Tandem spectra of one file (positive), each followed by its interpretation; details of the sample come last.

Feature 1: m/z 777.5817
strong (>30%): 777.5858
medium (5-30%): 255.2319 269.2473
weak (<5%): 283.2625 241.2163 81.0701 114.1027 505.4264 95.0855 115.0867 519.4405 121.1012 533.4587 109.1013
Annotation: Small ions: 115.0867 C5H11N2O+, 109.1013 C8H13+, 95.0855 C7H11+, 81.0701 C6H9+. Eluted at 600 s.

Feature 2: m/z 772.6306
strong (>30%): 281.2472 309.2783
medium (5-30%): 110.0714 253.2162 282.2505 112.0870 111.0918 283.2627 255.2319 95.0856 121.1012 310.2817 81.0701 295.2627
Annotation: Small ions: 111.0918 C6H11N2+, 95.0856 C7H11+, 81.0701 C6H9+. Eluted at 600 s.

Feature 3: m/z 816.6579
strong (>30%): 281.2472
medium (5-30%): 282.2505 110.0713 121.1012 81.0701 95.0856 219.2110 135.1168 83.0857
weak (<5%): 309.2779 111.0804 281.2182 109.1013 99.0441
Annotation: Small ions: 95.0856 C7H11+, 83.0857 C6H11+, 81.0701 C6H9+. Eluted at 600 s.

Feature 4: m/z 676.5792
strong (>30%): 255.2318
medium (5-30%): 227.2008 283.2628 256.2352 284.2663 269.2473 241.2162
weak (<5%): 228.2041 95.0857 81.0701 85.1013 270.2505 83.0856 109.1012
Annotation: Tentative formulas, best first: C42H79NO3P+, score 0.15. Eluted at 598 s.

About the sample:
The study covers: Homo sapiens, Propionibacterium acnes
Instrument: Q Exactive
Preparation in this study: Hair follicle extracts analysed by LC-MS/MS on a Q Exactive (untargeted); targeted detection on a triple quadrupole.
Title: hair follicles propimycin detection
MassIVE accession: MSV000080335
